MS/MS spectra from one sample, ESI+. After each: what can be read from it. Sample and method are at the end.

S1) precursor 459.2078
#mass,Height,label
261.122,100,
197.128,36,C10H17N2O2+
136.075,30,
245.077,23,C9H13N2O6+
262.125,22,
199.071,19,C8H11N2O4+
155.083,15,C7H11N2O2+
227.066,14,C9H11N2O5+
181.061,10,C8H9N2O3+
217.083,10,C8H13N2O5+
198.131,8,
116.070,6,C5H10NO2+
233.126,6,C8H17N4O4+
200.073,6,
107.050,6,C7H7O+
298.141,5,
102.054,5,C4H8NO2+
154.073,4,
187.107,4,C8H15N2O3+
172.095,4,
246.082,4,
144.081,4,
Ion C19H31N4O9+, likely [M+H]+ of C19H30N4O9; structure open. This scan alone may not settle the call. Eluted at 2.4 min.
Candidates for C19H30N4O9 [M+H]+, with the chance of each: CC(C)C(NC(=O)C(CC(=O)O)NC(=O)C(N)CCC(=O)O)C(=O)N1CCCC1C(=O)O (in silico) 8% | CC(C)C(NC(=O)C(CCC(=O)O)NC(=O)C(N)CC(=O)O)C(=O)N1CCCC1C(=O)O (in silico) 4% | not listed 88%

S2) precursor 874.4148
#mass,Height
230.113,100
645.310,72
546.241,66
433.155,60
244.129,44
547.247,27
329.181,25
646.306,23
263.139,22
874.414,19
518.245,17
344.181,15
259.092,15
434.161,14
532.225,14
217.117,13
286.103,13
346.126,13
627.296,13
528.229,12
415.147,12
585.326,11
Best ion formula, uncertain: C36H60N9O16+. Eluted at 3.0 min.

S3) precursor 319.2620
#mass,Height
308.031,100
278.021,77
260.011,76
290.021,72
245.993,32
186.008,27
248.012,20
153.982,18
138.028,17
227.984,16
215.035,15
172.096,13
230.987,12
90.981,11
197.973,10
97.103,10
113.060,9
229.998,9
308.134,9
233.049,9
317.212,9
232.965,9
Small ions: 97.103 C7H13+. Formula: undetermined. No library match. Eluted at 11.0 min.

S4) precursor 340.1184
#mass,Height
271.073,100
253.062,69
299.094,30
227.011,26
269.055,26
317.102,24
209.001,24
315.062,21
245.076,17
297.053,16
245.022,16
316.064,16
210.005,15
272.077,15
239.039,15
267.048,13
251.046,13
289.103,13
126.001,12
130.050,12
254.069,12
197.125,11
Formula: undetermined. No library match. Eluted at 2.4 min.

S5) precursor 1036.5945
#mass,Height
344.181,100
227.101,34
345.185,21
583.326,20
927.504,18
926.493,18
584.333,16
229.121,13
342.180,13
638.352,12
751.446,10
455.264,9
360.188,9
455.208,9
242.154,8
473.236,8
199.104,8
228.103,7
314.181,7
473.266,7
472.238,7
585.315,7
Formula: undetermined. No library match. Eluted at 4.7 min.

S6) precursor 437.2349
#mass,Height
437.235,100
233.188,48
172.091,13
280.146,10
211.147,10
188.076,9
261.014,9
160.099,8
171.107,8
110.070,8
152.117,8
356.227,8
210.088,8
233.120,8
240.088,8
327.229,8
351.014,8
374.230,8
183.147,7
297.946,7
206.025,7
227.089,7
Formula: undetermined. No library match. Eluted at 5.4 min.

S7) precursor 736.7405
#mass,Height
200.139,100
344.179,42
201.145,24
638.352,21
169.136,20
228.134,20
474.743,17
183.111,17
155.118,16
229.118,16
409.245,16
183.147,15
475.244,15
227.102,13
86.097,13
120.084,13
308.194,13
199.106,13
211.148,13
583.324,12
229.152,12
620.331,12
Small ions: 169.136 C9H17N2O+, 86.097 C5H12N+. Formula: undetermined. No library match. Eluted at 4.6 min.

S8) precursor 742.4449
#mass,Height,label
211.144,100,C11H19N2O2+
183.149,87,C10H19N2O+
229.153,65,C11H21N2O3+
155.082,59,C7H11N2O2+
244.130,54,
441.308,53,
284.138,50,
213.123,45,C10H17N2O3+
625.367,44,
120.081,42,C8H10N+
245.117,34,
230.115,34,
215.141,32,
484.287,32,
147.077,32,C5H11N2O3+
217.130,32,C8H17N4O3+
212.104,31,C9H14N3O3+
341.178,30,
324.226,30,
742.450,29,C38H60N7O8+ (precursor)
197.130,29,C10H17N2O2+
303.162,29,
Best ion formula, uncertain: C38H60N7O8+. This scan alone may not settle the call. Eluted at 4.3 min.
Candidates for C38H59N7O8 [M+H]+, with the chance of each: CCC(C)C(NC(=O)C(NC(=O)C1CCCN1C(=O)C(Cc1ccccc1)NC(=O)C1CCCN1C(=O)CN)C(C)CC)C(=O)NC(C(=O)O)C(C)C 16% | CCC(C)C(NC(=O)C1CCCN1C(=O)C(Cc1ccccc1)NC(=O)C1CCCN1C(=O)CN)C(=O)NC(CC(C)C)C(=O)NC(C(=O)O)C(C)C 12% | not listed 72%

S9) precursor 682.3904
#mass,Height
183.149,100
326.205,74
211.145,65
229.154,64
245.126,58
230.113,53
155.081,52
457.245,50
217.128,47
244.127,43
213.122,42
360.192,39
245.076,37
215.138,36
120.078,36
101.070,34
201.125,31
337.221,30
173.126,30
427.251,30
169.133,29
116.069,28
Small ions: 116.069 C5H10NO2+, 101.070 C4H9N2O+. Formula: undetermined. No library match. Eluted at 3.7 min.

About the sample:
Source given for the study: environmental samples
MS platform: maXis
Preparation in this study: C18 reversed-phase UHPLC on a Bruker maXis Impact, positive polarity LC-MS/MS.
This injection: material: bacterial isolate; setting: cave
Study: Cave Bacteria Metabolic Profiling
Tags: Cave Bacteria
